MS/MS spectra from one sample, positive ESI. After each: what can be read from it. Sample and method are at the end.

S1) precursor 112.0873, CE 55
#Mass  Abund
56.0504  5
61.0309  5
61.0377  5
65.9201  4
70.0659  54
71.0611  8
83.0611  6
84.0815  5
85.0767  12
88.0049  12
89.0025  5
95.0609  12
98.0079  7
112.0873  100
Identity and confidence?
Likely formula C5H9N3 ([M+H]+, ion C5H10N3+). The spectrum may be mixed. RT = 14.6 min.
Possible structures for C5H9N3 [M+H]+ (probability): 2,5-dihydropyrrole-1-carboximidamide, N=C(N)N1CC=CC1 11%; Betazole, NCCc1ccn[nH]1 5%; something else 84%
Fragment ions: 56.0504: C3H6N+; 70.0659: C4H8N+; 71.0611: C3H7N2+; 83.0611: C4H7N2+; 85.0767: C4H9N2+; 95.0609: C5H7N2+; 112.0873: C5H10N3+ (precursor)

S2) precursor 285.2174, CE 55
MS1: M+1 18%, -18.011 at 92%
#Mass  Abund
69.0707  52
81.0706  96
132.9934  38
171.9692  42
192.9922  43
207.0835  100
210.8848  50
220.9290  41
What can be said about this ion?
Ion formula C15H29N2O3+; adduct and structure open. Another ion of the same compound would help confirm this. Much of the strong signal is not assigned to this ion. RT = 14.3 min

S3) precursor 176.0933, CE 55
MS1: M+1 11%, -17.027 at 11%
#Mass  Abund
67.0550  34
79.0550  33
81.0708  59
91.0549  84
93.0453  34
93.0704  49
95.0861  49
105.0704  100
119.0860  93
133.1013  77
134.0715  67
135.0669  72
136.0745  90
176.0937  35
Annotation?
Best ion formula, uncertain: C8H10N5+. RT = 14.5 min.
Fragment ions: 67.0550: C5H7+; 93.0453: C5H5N2+; 134.0715: C7H8N3+; 135.0669: C6H7N4+; 136.0745: C6H8N4+•; 176.0937: C8H10N5+ (precursor)

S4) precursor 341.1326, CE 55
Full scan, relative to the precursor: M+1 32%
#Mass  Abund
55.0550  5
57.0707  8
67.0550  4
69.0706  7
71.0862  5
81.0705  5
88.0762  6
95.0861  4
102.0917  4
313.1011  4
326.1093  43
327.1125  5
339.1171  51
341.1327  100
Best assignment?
Fragments with one fitting formula: 102.0917 C5H12NO+, 95.0861 C7H11+, 88.0762 C4H10NO+, 81.0705 C6H9+, 71.0862 C5H11+, 69.0706 C5H9+. Tentative formulas, best first: C19H21N2O2S+ (75% of fragment height). RT = 14.3 min

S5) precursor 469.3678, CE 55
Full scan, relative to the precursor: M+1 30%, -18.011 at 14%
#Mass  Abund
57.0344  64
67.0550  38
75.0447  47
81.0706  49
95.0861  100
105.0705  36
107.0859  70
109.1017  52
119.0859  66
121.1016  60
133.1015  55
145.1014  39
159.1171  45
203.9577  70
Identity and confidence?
Likely formula C31H48O3 ([M+H]+, ion C31H49O3+). Likely class: Prenol lipids. RT = 14.3 min.
Fragment ions: 57.0344: C3H5O+; 67.0550: C5H7+; 75.0447: C3H7O2+; 81.0706: C6H9+; 95.0861: C7H11+; 105.0705: C8H9+; 107.0859: C8H11+; 109.1017: C8H13+; 119.0859: C9H11+; 121.1016: C9H13+; 133.1015: C10H13+; 145.1014: C11H13+; 159.1171: C12H15+

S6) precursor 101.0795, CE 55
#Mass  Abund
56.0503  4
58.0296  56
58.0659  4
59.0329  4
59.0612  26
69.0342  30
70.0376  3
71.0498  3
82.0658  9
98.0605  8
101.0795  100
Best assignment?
Not annotated. The spectrum may be mixed. RT = 14.5 min

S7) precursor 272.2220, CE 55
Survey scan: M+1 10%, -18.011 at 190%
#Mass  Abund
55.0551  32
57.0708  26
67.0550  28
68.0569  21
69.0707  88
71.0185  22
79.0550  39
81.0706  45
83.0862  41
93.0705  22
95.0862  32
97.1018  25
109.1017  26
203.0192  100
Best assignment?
Ion formula C15H30NO3+; adduct and structure open. RT = 14.5 min.
Fragment ions: 55.0551: C4H7+; 57.0708: C4H9+; 67.0550: C5H7+; 69.0707: C5H9+; 79.0550: C6H7+; 81.0706: C6H9+; 83.0862: C6H11+; 93.0705: C7H9+; 95.0862: C7H11+; 97.1018: C7H13+; 109.1017: C8H13+

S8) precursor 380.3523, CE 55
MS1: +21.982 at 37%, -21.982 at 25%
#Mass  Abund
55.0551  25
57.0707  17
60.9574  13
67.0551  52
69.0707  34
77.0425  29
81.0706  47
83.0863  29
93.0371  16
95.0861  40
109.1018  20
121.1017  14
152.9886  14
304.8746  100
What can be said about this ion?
Best ion formula, uncertain: C24H46NO2+. A better scan would help confirm this. RT = 14.3 min.
Fragment ions: 55.0551: C4H7+; 57.0707: C4H9+; 67.0551: C5H7+; 69.0707: C5H9+; 81.0706: C6H9+; 83.0863: C6H11+; 95.0861: C7H11+; 109.1018: C8H13+; 121.1017: C9H13+

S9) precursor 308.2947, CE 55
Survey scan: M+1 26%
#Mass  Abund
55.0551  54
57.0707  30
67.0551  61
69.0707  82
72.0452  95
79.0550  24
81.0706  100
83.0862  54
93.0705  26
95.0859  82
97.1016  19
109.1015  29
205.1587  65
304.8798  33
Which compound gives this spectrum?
A weak lead: FA 20:2 amide, C20H37NO, [M+H]+. RT = 14.6 min.
Fragment ions: 55.0551: C4H7+; 57.0707: C4H9+; 67.0551: C5H7+; 69.0707: C5H9+; 72.0452: C3H6NO+; 79.0550: C6H7+; 81.0706: C6H9+; 83.0862: C6H11+; 93.0705: C7H9+; 95.0859: C7H11+; 97.1016: C7H13+; 109.1015: C8H13+

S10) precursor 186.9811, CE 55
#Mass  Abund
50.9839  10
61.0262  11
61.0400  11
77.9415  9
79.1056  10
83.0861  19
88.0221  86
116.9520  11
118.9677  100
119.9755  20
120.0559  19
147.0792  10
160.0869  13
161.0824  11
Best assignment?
Unassigned. RT = 14.5 min

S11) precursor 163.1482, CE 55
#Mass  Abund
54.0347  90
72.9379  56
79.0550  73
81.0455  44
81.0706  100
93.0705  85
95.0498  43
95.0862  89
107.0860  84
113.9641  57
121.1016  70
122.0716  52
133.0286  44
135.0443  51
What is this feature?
Ion formula C12H19+; adduct and structure open. The spectrum may be mixed. RT = 14.5 min

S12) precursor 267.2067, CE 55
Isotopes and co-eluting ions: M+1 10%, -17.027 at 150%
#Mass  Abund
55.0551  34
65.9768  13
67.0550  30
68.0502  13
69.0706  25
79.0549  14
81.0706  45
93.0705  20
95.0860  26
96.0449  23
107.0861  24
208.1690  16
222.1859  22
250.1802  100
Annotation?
Best ion formula, uncertain: C15H27N2O2+. RT = 14.4 min.
Fragment ions: 55.0551: C4H7+; 67.0550: C5H7+; 68.0502: C4H6N+; 69.0706: C5H9+; 79.0549: C6H7+; 81.0706: C6H9+; 93.0705: C7H9+; 95.0860: C7H11+; 96.0449: C5H6NO+; 107.0861: C8H11+; 222.1859: C14H24NO+; 250.1802: C15H24NO2+

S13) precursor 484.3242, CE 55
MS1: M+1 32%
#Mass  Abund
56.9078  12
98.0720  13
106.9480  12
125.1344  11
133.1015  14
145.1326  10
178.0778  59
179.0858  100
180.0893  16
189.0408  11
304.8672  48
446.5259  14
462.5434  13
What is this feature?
Fragments with one fitting formula: 133.1015 C10H13+, 98.0720 C4H8N3+. RT = 14.6 min

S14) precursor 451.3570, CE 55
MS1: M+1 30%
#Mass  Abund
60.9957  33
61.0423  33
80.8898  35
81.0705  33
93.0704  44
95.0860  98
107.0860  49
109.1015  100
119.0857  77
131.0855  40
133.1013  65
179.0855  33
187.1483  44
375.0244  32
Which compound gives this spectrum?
Best ion formula, uncertain: C31H47O2+. RT = 14.3 min.
Fragment ions: 81.0705: C6H9+; 93.0704: C7H9+; 95.0860: C7H11+; 107.0860: C8H11+; 109.1015: C8H13+; 119.0857: C9H11+; 131.0855: C10H11+; 133.1013: C10H13+; 179.0855: C14H11+; 187.1483: C14H19+

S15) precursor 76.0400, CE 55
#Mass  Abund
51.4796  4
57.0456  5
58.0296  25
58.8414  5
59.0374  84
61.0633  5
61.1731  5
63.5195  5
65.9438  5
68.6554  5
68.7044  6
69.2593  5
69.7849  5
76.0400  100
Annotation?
Best ion formula, uncertain: C2H6NO2+. RT = 14.4 min.
Possible structures for C2H5NO2 [M+H]+ (probability): N,N-dihydroxyethenamine, C=CN(O)O 11%; Glycine, NCC(=O)O 8%; Nitroethane, CC[N+](=O)[O-] 6%; 2-hydroxyacetamide, NC(=O)CO 5%; Acetohydroxamic acid, CC(=O)NO 4%; something else 66%
Fragment ions: 58.0296: C2H4NO+; 76.0400: C2H6NO2+ (precursor)

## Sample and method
Organism: Bacteroides thetaiotaomicron
Acquired on: Thermo Q-Exactive HF
Strain: ATCC 29148
Method: Fmoc-derivatization-LC-HRMS
Time: 24 h
Treatment: 13C-labelled inulin tracer
Material: microbial cells
Project: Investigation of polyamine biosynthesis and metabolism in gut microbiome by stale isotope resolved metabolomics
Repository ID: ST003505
